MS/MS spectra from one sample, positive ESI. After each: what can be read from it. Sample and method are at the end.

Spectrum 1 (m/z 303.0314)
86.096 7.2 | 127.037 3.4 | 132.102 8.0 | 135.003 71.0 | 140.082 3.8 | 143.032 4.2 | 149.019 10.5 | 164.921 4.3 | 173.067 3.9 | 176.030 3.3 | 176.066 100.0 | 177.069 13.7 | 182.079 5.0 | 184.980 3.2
By mass alone: 86.096 C5H12N+. RT = 0.3 min

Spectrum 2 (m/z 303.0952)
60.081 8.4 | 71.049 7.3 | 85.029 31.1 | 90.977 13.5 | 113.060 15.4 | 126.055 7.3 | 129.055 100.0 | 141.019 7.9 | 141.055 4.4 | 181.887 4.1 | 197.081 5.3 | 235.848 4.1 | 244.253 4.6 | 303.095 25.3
Likely formula C13H16N2O5 ([M+Na]+, ion C13H16N2NaO5+). Another ion of the same compound would help confirm this. RT = 0.7 min.
Peak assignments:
  303.095 precursor
  197.081 C10H13O4+
  141.055 C7H9O3+
  141.019 C6H5O4+
  129.055 C6H9O3+
  126.055 C6H8NO2+
  113.060 C6H9O2+
  85.029 C4H5O2+
  71.049 C4H7O+
  60.081 C3H10N+

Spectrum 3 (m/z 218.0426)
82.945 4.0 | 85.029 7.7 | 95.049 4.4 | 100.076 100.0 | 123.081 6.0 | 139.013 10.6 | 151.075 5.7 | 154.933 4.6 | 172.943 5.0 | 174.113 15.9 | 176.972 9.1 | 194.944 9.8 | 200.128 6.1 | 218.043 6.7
Best ion formula, uncertain: C9H9NNaO4+. Another ion of the same compound would help confirm this. Some main peaks are unassigned, so the spectrum may be mixed. RT = 1.0 min

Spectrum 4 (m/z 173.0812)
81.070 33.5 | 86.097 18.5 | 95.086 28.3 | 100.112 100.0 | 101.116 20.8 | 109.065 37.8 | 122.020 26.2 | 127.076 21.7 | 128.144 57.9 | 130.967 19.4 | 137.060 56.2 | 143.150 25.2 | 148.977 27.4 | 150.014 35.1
Losses from the precursor: 2 H2O to 137.060, CH2O2 to 127.076, CH2O2 + H2O to 109.065. By mass alone: 127.076 C7H11O2+, 109.065 C7H9O+, 95.086 C7H11+, 81.070 C6H9+. RT = 2.8 min

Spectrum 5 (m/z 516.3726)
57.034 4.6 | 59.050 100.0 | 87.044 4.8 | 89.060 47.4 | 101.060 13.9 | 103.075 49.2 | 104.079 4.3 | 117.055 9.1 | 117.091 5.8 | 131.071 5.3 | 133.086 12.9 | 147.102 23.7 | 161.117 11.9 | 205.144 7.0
By mass alone: 161.117 C8H17O3+, 147.102 C7H15O3+, 133.086 C6H13O3+, 131.071 C6H11O3+, 117.091 C6H13O2+, 117.055 C5H9O3+, 103.075 C5H11O2+, 101.060 C5H9O2+, 89.060 C4H9O2+, 59.050 C3H7O+. Possible markers: 89.060 (polyethylene glycol unit). RT = 3.5 min

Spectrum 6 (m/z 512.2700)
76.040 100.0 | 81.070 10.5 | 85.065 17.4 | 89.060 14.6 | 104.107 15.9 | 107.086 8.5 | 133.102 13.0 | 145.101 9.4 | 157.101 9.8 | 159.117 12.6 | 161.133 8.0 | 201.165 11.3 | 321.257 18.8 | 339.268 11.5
Best ion formula, uncertain: C26H42NO7S+. Class: Steroids and steroid derivatives. RT = 4.1 min.
Peak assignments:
  339.268 C24H35O+
  321.257 C24H33+
  201.165 C15H21+
  161.133 C12H17+
  159.117 C12H15+
  157.101 C12H13+
  145.101 C11H13+
  133.102 C10H13+
  107.086 C8H11+
  104.107 C5H14NO+
  85.065 C5H9O+
  81.070 C6H9+
  76.040 C2H6NO2+
Possible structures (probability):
  CC(CCC(=O)NCC(=O)O)C1CCC2C3CC=C4CC(OS(=O)(=O)O)CCC4(C)C3CCC12C as [M+H]+ 0.27
  CC(CCC(=O)NCC(=O)O)C1CCC2C3C(O)CC4CC(OS(=O)(=O)O)CCC4(C)C3CCC12C as [M+H-H2O]+ 0.05
  other 0.68

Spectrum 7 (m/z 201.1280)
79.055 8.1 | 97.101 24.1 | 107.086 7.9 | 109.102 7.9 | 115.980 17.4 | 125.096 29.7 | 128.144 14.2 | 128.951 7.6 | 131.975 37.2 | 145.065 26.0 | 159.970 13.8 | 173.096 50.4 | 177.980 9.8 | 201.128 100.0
Best ion formula, uncertain: C14H17O+. May be an in-source fragment. RT = 4.5 min.
Peak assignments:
  201.128 precursor
  173.096 C12H13O+ (loss of C2H4)
  145.065 C10H9O+ (loss of C4H8)
  125.096 C8H13O+ (loss of C6H4)
  109.102 C8H13+ (loss of C6H4O)
  107.086 C8H11+ (loss of C6H6O)
  97.101 C7H13+
  79.055 C6H7+

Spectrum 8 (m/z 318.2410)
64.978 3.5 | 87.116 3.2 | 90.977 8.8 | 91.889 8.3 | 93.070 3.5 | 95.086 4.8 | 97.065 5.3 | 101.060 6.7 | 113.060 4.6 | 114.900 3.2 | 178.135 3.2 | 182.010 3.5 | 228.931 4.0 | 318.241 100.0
Best ion formula, uncertain: C18H33NNaO2+. Another ion of the same compound would help confirm this. RT = 5.4 min

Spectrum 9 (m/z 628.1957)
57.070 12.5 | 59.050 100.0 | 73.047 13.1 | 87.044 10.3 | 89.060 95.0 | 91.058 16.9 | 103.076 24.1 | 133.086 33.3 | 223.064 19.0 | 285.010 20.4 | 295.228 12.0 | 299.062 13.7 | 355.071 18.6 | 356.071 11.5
Likely siloxane background ion. A better scan would help confirm this. RT = 7.3 min

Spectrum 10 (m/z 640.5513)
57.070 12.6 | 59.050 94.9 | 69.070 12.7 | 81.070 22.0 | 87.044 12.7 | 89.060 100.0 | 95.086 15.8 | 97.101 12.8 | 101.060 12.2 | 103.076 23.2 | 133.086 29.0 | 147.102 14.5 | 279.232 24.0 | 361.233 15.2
By mass alone: 147.102 C7H15O3+, 133.086 C6H13O3+, 103.076 C5H11O2+, 101.060 C5H9O2+, 97.101 C7H13+, 95.086 C7H11+, 89.060 C4H9O2+, 87.044 C4H7O2+, 81.070 C6H9+, 69.070 C5H9+, 59.050 C3H7O+, 57.070 C4H9+. Possible markers: 133.086 (polyethylene glycol unit), 89.060 (polyethylene glycol unit). RT = 7.4 min

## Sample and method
Species: Homo sapiens
Instrument: Q Exactive
Study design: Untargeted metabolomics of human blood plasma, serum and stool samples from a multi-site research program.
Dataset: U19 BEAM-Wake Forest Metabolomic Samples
Keywords: Serum, Plasma, Fecal
Accession: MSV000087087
